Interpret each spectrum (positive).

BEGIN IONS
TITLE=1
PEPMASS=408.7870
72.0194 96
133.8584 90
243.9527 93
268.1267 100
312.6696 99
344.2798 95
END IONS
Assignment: Reads as inorganic or metal-containing ion. This scan alone may not settle the call. Estimated probability 0.78. tR 1505 s. Energy setting: 21.

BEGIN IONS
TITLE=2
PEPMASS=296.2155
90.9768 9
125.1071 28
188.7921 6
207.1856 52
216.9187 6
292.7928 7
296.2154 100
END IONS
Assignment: Tentative formulas, best first: C16H30N3S+ (55% of fragment height). tR 1447 s. Energy setting: 21.

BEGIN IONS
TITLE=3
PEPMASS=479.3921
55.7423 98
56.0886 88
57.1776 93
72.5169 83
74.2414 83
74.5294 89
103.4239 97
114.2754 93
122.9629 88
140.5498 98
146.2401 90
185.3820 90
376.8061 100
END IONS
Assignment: Best ion formula, uncertain: C29H52NO4+. The selected precursor is its M+1 isotope peak. tR 1459 s. Energy setting: 21.

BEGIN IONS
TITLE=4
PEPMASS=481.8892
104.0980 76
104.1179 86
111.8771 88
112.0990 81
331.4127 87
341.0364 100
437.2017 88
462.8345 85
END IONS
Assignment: Reads as inorganic or metal-containing ion. This scan alone may not settle the call. Estimated probability 0.78. tR 1504 s. Energy setting: 21.

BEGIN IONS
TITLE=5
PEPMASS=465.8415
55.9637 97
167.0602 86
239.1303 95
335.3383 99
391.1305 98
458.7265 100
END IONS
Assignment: Reads as inorganic or metal-containing ion. This scan alone may not settle the call. Estimated probability 0.78. tR 1505 s. Energy setting: 21.

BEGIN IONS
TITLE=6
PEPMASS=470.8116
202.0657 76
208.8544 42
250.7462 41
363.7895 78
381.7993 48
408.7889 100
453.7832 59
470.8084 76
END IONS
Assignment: Reads as inorganic or metal-containing ion. Estimated probability 0.65. tR 1502 s. Energy setting: 21.

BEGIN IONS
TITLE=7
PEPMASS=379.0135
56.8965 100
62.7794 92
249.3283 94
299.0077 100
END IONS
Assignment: Reads as inorganic or metal-containing ion. This scan alone may not settle the call. Estimated probability 0.78. tR 1495 s. Energy setting: 21.

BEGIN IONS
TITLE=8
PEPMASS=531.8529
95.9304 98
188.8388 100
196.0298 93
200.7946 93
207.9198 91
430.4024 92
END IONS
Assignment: Reads as inorganic or metal-containing ion. Estimated probability 0.65. tR 1503 s. Energy setting: 21.

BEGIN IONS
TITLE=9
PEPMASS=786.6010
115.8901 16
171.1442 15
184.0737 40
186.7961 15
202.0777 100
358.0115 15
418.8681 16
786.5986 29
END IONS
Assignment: Best ion formula, uncertain: C44H85NO8P+. Likely class: Glycerophospholipids. Estimated probability 0.82. tR 1493 s. Energy setting: 21.
Fragment ions: 786.5986 precursor | 184.0737 C5H15NO4P+

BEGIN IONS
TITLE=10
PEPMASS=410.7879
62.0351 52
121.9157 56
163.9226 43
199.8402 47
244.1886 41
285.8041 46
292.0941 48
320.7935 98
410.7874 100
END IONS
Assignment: Reads as inorganic or metal-containing ion. Estimated probability 0.65. tR 1503 s. Energy setting: 21.

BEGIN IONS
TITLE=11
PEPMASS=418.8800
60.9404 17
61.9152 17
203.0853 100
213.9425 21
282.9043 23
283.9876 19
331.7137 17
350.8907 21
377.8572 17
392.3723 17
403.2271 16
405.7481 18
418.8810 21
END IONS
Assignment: Reads as inorganic or metal-containing ion. Estimated probability 0.65. tR 1472 s. Energy setting: 21.

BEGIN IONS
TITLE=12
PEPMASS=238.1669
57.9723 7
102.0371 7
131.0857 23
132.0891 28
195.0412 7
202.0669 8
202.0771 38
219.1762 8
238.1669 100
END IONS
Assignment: Best ion formula, uncertain: C18H21+. The selected precursor is its M+1 isotope peak. tR 1430 s. Energy setting: 21.

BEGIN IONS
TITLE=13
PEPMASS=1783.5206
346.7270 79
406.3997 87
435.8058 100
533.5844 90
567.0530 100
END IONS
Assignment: Best ion formula, uncertain: C84H95Cl4N10O25+. Some main peaks are unassigned, so the spectrum may be mixed. tR 1433 s. Energy setting: 21.

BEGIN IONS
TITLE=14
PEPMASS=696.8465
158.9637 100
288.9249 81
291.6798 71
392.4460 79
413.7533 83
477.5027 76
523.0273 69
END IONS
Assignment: Reads as inorganic or metal-containing ion. Estimated probability 0.65. tR 1514 s. Energy setting: 21.

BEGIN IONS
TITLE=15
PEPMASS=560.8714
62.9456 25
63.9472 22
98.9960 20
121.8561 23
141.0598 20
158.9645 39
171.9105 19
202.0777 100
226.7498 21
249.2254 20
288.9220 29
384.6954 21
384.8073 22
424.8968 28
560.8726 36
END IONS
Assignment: Reads as inorganic or metal-containing ion. Estimated probability 0.65. tR 1454 s. Energy setting: 21.

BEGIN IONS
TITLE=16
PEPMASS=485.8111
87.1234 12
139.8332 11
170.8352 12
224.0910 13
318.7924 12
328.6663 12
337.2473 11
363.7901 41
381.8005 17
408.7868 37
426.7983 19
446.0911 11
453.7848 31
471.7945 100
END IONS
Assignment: Reads as inorganic or metal-containing ion. Estimated probability 0.80. tR 1502 s. Energy setting: 21.

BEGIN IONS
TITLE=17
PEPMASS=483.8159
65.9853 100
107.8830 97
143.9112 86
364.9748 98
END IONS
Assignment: Reads as inorganic or metal-containing ion. Estimated probability 0.65. tR 1504 s. Energy setting: 21.

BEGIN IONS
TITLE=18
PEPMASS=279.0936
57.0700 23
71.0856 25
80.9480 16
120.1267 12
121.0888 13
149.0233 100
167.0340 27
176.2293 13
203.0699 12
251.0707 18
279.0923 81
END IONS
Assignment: Best ion formula, uncertain: C18H16OP+. The call may need more than this one scan. Some main peaks are unassigned, so the spectrum may be mixed. The spectrum may be mixed. tR 1434 s. Energy setting: 21.

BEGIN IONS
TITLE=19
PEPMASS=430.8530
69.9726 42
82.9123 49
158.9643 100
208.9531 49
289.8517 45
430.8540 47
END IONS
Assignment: Reads as inorganic or metal-containing ion. Estimated probability 0.65. The spectrum may be mixed. tR 1499 s. Energy setting: 21.

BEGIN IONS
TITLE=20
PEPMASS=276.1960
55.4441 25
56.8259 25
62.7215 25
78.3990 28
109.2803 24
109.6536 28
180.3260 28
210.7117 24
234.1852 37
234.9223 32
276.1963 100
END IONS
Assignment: Best ion formula, uncertain: C17H26NO2+. This scan alone may not settle the call. Some main peaks are unassigned, so the spectrum may be mixed. tR 1513 s. Energy setting: 21.

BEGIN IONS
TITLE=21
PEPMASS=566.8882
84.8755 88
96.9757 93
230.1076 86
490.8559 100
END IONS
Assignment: Reads as inorganic or metal-containing ion. Estimated probability 0.65. tR 1491 s. Energy setting: 21.

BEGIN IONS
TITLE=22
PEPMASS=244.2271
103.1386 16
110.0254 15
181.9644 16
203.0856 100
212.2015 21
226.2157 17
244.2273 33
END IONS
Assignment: Composition C14H30NO2+; not identified further. This scan alone may not settle the call. Some main peaks are unassigned, so the spectrum may be mixed. tR 1501 s. Energy setting: 21.

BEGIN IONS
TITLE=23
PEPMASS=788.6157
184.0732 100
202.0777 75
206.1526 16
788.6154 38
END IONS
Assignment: C44H87NO8P+; most likely C44H86NO8P as [M+H]+. No structure assigned. Likely class: Glycerophospholipids. Estimated probability 0.81. tR 1430 s. Energy setting: 21.
Fragment ions: 788.6154 precursor | 184.0732 C5H15NO4P+

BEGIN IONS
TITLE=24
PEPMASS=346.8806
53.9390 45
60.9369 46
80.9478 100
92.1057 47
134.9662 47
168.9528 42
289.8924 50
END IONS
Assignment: Reads as inorganic or metal-containing ion. Estimated probability 0.65. tR 1460 s. Energy setting: 21.

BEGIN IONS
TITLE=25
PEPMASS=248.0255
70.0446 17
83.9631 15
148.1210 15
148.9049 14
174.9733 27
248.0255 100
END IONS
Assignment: Reads as inorganic or metal-containing ion. Estimated probability 0.65. tR 1453 s. Energy setting: 21.

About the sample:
Sample origin: Homo sapiens; human cytomegalovirus
Acquired on: Thermo Orbitrap Exploris 240
Treatment: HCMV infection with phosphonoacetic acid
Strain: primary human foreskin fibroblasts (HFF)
Dose: 100 ug/mL
Method: positive mode, reversed phase C18
Material: cultured primary fibroblast cells
Time: 72 hours post infection
Title: Measuring PC lipids in HCMV infected fibroblasts treated with phosphonoacetic acid (PAA).
Repository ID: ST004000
